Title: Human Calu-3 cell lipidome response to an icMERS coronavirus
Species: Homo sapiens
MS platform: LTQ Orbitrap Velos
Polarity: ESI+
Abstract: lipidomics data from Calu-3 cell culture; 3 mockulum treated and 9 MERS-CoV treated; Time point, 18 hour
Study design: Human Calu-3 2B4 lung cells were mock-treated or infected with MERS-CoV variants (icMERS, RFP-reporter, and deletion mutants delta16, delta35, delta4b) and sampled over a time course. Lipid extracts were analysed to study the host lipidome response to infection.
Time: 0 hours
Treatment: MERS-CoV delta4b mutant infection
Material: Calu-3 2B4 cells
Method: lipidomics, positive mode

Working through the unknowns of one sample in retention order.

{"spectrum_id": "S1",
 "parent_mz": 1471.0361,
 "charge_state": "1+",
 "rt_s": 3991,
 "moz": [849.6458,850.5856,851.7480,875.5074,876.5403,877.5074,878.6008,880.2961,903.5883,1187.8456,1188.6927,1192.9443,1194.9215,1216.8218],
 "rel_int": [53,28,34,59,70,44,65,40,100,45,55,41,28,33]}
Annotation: Tentative composition C81H150NO17P2+. Much of the strong signal is not assigned to this ion.

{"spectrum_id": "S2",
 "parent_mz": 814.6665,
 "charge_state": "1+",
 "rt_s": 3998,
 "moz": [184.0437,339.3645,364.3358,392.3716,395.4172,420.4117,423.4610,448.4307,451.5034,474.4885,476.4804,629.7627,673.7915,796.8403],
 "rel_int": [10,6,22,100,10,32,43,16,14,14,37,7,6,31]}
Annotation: Composition C47H93NO7P+; not identified further. This scan alone may not settle the call. Much of the strong signal is not assigned to this ion.

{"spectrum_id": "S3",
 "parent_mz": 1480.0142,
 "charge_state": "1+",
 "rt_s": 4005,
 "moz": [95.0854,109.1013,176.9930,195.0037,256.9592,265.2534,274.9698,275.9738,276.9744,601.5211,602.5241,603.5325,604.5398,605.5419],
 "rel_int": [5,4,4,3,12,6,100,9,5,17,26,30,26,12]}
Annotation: Tentatively the lipid CL 72:5 (C81H148O17P2, [M+Na]+). What was isolated is the M+2 isotope of that ion.

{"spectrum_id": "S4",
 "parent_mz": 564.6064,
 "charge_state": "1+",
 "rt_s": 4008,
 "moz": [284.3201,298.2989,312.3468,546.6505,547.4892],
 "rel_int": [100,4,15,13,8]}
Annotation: Composition C38H78NO+; not identified further. This scan alone may not settle the call.

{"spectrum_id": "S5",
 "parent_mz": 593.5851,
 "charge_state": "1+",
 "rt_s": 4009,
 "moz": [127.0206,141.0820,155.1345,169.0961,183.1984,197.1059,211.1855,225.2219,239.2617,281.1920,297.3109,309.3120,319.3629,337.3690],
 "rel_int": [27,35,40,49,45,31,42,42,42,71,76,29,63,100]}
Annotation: Tentative composition C39H77O3+. This scan alone may not settle the call. Much of the strong signal is not assigned to this ion.

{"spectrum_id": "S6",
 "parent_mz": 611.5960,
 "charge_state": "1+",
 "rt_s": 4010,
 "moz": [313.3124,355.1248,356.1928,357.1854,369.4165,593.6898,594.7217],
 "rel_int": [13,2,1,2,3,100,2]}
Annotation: Tentative composition C39H79O4+. This scan alone may not settle the call. Much of the strong signal is not assigned to this ion.

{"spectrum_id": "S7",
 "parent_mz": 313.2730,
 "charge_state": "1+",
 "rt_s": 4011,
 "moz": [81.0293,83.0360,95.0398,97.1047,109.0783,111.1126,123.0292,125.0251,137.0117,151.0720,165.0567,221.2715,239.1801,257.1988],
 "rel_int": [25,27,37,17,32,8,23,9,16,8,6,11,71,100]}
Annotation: Composition C19H37O3+; not identified further. This scan alone may not settle the call. Much of the strong signal is not assigned to this ion.

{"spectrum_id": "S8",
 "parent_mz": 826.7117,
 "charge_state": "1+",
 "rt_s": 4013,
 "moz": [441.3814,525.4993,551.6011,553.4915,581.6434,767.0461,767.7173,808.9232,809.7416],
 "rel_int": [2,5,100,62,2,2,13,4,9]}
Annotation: Composition C49H96NO8+; not identified further. Class: Glycerolipids. This scan alone may not settle the call.

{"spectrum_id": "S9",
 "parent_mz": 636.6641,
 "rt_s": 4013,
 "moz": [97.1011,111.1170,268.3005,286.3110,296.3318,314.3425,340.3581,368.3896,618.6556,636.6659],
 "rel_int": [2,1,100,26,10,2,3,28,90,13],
 "assignment": ["","","C18H38N+","C18H40NO+","C20H42N+","","","C24H50NO+","C42H84NO+ loss of H2O","precursor"]}
Annotation: Tentatively N-[(2S,3R)-3-hydroxyoctadecan-2-yl]tetracosanamide, CCCCCCCCCCCCCCCCCCCCCCCC(=O)NC(C)C(O)CCCCCCCCCCCCCCC or a related isomer (C42H85NO2, [M+H]+).
Chance of each structure for C42H85NO2 [M+H]+: N-[(2S,3R)-3-hydroxyoctadecan-2-yl]tetracosanamide, CCCCCCCCCCCCCCCCCCCCCCCC(=O)NC(C)C(O)CCCCCCCCCCCCCCC, p=53%; N-(1-hydroxyoctadecan-2-yl)tetracosanamide, CCCCCCCCCCCCCCCCCCCCCCCC(=O)NC(CO)CCCCCCCCCCCCCCCC, p=5%; something else, p=42%

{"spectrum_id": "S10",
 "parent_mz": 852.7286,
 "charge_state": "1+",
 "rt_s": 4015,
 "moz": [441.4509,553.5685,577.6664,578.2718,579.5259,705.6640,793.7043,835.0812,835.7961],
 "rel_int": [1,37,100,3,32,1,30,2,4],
 "assignment": ["","","C41H85+","","","","","",""]}
Annotation: Tentative composition C51H98NO8+.

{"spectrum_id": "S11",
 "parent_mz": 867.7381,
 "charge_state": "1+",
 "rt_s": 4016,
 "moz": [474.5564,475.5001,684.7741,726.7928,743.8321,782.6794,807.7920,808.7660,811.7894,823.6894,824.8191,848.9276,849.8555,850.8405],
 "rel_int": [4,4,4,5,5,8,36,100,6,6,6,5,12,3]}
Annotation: Composition C51H99N2O8+; not identified further. Another ion of the same compound would help confirm this. Much of the strong signal is not assigned to this ion.

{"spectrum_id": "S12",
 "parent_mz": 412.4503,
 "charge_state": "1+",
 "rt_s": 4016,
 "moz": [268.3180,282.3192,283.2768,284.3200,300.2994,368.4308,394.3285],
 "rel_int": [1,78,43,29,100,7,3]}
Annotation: Composition C27H58NO+; not identified further. This scan alone may not settle the call. Much of the strong signal is not assigned to this ion.

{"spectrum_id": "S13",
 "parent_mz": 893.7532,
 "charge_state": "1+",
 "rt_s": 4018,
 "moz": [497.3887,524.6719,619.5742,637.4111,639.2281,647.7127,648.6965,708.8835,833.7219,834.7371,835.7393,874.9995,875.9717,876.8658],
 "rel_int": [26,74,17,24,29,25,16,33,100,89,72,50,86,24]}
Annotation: Tentative composition C53H101N2O8+. Another ion of the same compound would help confirm this.

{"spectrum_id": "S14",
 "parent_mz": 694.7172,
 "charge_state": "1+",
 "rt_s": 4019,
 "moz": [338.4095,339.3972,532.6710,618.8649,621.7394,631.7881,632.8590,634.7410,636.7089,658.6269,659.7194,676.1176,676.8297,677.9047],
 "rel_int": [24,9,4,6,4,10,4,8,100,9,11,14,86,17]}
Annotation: Likely inorganic or metal-containing ion.

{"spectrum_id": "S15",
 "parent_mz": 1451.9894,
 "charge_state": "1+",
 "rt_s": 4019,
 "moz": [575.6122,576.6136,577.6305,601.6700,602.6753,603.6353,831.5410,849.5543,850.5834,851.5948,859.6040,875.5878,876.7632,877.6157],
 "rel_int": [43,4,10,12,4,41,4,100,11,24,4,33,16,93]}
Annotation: Tentative composition C79H146NaO17P2+. This scan alone may not settle the call. Much of the strong signal is not assigned to this ion.

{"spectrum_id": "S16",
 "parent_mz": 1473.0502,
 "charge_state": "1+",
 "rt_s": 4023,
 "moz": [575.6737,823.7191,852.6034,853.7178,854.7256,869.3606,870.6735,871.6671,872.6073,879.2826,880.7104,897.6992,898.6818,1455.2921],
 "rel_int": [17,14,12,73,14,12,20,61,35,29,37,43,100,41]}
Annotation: Tentative composition C81H152NO17P2+. This scan alone may not settle the call. Much of the strong signal is not assigned to this ion.

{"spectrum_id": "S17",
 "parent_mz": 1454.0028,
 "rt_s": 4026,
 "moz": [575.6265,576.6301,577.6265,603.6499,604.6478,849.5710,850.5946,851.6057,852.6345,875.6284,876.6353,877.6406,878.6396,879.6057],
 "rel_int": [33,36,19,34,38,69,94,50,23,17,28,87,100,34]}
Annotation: Tentative composition C79H146NaO17P2+. What was isolated is the M+2 isotope of that ion.

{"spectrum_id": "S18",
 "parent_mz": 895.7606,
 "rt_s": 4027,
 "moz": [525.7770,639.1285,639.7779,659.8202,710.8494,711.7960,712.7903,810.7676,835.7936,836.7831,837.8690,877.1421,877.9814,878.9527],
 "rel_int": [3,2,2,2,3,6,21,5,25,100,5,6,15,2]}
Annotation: Composition C53H104N2O6P+; not identified further. This scan alone may not settle the call.

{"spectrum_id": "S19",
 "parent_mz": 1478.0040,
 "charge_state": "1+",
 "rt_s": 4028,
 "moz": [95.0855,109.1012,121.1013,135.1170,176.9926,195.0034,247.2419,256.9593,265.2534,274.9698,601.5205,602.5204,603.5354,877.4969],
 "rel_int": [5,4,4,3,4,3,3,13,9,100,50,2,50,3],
 "assignment": ["C7H11+","","","","","","","C3H8NaO8P2+","C18H33O+","C3H10NaO9P2+","","","",""]}
Annotation: Tentatively the lipid CL 72:5 (C81H148O17P2, [M+Na]+).

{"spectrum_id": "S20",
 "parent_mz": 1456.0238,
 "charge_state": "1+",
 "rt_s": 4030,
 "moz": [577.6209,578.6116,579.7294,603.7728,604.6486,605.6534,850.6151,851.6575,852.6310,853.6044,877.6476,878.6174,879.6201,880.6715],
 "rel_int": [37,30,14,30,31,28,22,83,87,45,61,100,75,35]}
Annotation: Tentative composition C81H149O17P2+. Another ion of the same compound would help confirm this. Much of the strong signal is not assigned to this ion.

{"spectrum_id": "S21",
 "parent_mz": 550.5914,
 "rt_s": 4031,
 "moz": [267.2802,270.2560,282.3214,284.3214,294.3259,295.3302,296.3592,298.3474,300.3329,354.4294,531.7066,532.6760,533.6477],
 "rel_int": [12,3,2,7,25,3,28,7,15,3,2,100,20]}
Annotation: Tentative composition C37H76NO+. This scan alone may not settle the call.

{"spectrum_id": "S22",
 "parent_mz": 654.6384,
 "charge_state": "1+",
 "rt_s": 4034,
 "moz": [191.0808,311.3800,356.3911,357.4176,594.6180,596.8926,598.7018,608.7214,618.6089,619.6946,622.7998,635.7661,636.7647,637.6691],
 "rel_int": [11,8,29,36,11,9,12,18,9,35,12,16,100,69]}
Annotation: Tentative composition C41H84NO4+.

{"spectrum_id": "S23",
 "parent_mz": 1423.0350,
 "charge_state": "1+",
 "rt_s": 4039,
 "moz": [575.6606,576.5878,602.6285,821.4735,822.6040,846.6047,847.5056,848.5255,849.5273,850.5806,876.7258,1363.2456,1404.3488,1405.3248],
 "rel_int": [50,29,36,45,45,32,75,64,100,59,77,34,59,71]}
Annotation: Tentative composition C77H150NO17P2+. Much of the strong signal is not assigned to this ion.

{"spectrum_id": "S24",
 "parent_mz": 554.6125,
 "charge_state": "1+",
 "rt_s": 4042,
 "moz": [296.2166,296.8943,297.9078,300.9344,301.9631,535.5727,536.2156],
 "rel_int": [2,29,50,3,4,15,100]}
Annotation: Likely inorganic or metal-containing ion.

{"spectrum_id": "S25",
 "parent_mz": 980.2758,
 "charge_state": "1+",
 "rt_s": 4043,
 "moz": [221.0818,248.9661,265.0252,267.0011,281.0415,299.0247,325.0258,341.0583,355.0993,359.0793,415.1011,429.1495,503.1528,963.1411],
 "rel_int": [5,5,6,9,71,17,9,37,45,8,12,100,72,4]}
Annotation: Likely siloxane background ion. This scan alone may not settle the call.

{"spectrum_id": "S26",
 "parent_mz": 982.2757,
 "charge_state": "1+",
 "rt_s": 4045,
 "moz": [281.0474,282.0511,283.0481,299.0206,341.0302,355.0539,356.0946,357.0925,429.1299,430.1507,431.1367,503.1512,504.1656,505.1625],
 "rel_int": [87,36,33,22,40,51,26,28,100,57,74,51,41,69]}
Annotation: Likely siloxane background ion. This scan alone may not settle the call.

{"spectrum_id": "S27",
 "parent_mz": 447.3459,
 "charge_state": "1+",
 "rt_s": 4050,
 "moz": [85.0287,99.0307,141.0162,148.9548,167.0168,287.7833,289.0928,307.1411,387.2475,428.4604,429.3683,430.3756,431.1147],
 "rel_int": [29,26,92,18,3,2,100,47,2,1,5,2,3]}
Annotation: Tentative composition C28H47O4+. This scan alone may not settle the call. Much of the strong signal is not assigned to this ion.

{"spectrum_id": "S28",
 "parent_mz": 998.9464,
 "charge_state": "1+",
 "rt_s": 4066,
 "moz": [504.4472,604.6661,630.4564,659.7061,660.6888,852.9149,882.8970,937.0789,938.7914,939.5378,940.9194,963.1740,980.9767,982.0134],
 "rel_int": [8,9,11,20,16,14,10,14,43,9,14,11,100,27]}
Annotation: Tentative composition C65H124NO5+. This scan alone may not settle the call.

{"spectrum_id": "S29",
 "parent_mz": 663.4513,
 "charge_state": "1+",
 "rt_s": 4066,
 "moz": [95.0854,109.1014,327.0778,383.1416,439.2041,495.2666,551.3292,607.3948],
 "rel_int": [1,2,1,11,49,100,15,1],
 "assignment": ["","","","C22H24O4P+","C26H32O4P+","C30H40O4P+","C34H48O4P+",""]}
Annotation: Likely Tris(2,4-di-tert-butylphenyl)phosphate, CC(C)(C)c1ccc(OP(=O)(Oc2ccc(C(C)(C)C)cc2C(C)(C)C)Oc2ccc(C(C)(C)C)cc2C(C)(C)C)c(C(C)(C)C)c1 or a close isomer (C42H63O4P, [M+H]+). Class: Organic phosphoric acids and derivatives.
Chance of each structure for C42H63O4P [M+H]+: Tris(2,4-di-tert-butylphenyl)phosphate, CC(C)(C)c1ccc(OP(=O)(Oc2ccc(C(C)(C)C)cc2C(C)(C)C)Oc2ccc(C(C)(C)C)cc2C(C)(C)C)c(C(C)(C)C)c1, p=43%; tris(3,5-ditert-butylphenyl) phosphate, CC(C)(C)c1cc(OP(=O)(Oc2cc(C(C)(C)C)cc(C(C)(C)C)c2)Oc2cc(C(C)(C)C)cc(C(C)(C)C)c2)cc(C(C)(C)C)c1, p=3%; something else, p=54%
